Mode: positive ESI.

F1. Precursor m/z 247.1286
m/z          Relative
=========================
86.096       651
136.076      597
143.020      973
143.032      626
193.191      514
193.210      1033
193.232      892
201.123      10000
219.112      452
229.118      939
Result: Tentative composition C10H19N2O5+. A better scan would help confirm this. (p = 0.78). Elutes at 172 s.
Annotated peaks: 86.096 C5H12N+ (C5H7NO5 lost); 136.076 C8H10NO+ (C2H9NO4 lost); 201.123 C9H17N2O3+ (CH2O2 lost); 229.118 C10H17N2O4+ (H2O lost)

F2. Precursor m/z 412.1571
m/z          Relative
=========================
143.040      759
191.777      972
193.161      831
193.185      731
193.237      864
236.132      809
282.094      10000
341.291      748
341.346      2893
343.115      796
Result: Candidate ion formulas, none certain: C23H26NO4S+, score 0.16. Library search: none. Elutes at 218 s.

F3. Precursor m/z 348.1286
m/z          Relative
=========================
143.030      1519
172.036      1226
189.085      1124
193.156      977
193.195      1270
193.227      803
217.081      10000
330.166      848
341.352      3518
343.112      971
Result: Ion formula C14H22NO9+; adduct and structure open. A better scan would help confirm this. Much of the strong signal is not assigned to this ion. Elutes at 219 s.

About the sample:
Species: Homo sapiens
Acquired on: LTQ Orbitrap
Study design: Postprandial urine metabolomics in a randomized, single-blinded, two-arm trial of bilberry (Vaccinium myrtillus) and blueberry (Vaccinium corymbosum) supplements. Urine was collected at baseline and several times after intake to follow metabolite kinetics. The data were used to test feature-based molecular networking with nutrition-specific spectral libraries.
Time: 240 min
Material: urine
Treatment: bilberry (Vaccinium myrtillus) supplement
Method: positive ionization, DDA, LTQ Orbitrap
Project: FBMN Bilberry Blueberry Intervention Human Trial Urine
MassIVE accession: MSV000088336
